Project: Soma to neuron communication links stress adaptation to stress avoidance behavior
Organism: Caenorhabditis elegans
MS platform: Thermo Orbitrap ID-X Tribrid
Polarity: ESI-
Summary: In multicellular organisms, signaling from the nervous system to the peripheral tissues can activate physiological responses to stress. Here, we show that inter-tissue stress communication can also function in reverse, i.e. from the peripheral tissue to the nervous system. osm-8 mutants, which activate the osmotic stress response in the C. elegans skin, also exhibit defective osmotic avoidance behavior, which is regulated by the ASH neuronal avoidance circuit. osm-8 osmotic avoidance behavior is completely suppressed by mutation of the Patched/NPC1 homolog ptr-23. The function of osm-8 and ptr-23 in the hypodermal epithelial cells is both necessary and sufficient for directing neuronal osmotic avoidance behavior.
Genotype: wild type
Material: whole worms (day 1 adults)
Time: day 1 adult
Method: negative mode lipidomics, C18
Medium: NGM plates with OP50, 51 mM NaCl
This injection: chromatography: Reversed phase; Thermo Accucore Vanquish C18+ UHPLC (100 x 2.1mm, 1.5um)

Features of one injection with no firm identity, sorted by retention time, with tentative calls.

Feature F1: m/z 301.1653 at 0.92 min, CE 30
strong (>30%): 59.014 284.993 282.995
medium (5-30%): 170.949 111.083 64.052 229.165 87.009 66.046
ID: Ion formula probably C15H25O6-. The spectrum may be mixed.

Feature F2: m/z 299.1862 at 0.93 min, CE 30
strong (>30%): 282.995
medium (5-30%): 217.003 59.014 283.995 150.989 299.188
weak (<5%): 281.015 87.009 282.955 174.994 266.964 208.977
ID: Ion formula probably C16H27O5-. This ion alone may not settle the call. The spectrum may be mixed.

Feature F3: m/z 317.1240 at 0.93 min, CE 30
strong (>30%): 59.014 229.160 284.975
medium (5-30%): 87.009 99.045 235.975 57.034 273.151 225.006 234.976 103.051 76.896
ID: Ion formula probably C14H21O8-. A better scan would help confirm this. (p = 0.82) The spectrum may be mixed.
Peak assignments: 57.034: C3H5O-; 59.014: C2H3O2-; 87.009: C3H3O3-; 99.045: C5H7O2-

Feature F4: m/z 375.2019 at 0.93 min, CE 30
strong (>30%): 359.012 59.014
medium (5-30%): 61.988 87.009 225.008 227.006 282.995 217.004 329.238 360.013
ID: Composition C18H31O8-; not identified further. A better scan would help confirm this. Much of the strong signal is not assigned to this ion. The spectrum may be mixed.

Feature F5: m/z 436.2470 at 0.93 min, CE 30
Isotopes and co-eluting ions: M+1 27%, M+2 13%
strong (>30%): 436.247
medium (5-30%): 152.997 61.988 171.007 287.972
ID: Ion formula probably C20H39NO7P-. A better scan would help confirm this. (p = 0.72).
Peak assignments: 152.997: C3H6O5P-; 171.007: C3H8O6P-; 436.247: precursor

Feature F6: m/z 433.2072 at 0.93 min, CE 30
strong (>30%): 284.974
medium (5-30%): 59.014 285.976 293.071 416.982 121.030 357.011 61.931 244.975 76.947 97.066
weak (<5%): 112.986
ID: Ion formula probably C20H33O10-. A better scan would help confirm this. Much of the strong signal is not assigned to this ion. The spectrum may be mixed.

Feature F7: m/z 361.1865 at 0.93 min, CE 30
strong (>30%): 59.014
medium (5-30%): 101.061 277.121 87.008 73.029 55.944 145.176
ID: Composition C17H29O8-; not identified further. A better scan would help confirm this. (p = 0.97) The spectrum may be mixed.
Peak assignments: 59.014: C2H3O2-; 73.029: C3H5O2-; 87.008: C3H3O3-; 101.061: C5H9O2-

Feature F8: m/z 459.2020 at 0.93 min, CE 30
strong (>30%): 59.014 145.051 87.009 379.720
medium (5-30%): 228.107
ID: Ion formula probably C25H31O8-. (p = 0.89) The spectrum may be mixed.
Peak assignments: 59.014: C2H3O2-; 87.009: C3H3O3-; 145.051: C6H9O4-

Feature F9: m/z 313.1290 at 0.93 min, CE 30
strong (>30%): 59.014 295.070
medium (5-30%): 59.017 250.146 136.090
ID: Ion formula probably C15H21O7-. This ion alone may not settle the call. (p = 0.90) The spectrum may be mixed.
Peak assignments: 59.014: C2H3O2-

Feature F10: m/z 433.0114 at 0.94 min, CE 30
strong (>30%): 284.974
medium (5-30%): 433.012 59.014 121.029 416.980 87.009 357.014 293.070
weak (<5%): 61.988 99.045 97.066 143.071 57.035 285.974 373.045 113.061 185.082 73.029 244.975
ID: Unassigned. The spectrum may be mixed.

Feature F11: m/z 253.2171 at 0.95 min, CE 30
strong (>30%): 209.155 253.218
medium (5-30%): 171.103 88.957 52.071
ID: Ion C16H29O2-, likely [M-H]- of C16H30O2; structure open. (p = 0.76) The spectrum may be mixed.
Peak assignments: 209.155: C13H21O2- (C3H8 lost); 253.218: precursor

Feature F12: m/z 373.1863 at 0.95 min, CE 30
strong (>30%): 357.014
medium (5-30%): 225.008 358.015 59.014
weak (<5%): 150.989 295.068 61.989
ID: Ion formula probably C18H29O8-. This ion alone may not settle the call. Much of the strong signal is not assigned to this ion. The spectrum may be mixed.

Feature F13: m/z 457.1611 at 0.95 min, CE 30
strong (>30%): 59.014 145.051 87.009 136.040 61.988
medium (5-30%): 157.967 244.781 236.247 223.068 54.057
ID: Unknown. The spectrum may be mixed.

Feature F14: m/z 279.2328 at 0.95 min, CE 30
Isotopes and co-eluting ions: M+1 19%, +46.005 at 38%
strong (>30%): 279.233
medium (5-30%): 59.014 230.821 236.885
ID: Composition C18H31O2-; not identified further. A better scan would help confirm this.

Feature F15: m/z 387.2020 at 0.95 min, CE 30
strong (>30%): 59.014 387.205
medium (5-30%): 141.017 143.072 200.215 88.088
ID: Composition C19H31O8-; not identified further. A better scan would help confirm this. (p = 0.93) The spectrum may be mixed.
Peak assignments: 59.014: C2H3O2-; 143.072: C7H11O3-; 387.205: precursor

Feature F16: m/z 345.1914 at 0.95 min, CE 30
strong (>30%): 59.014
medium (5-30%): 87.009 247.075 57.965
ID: Ion formula probably C17H29O7-. (p = 0.86) The spectrum may be mixed.
Peak assignments: 59.014: C2H3O2-; 87.009: C3H3O3-
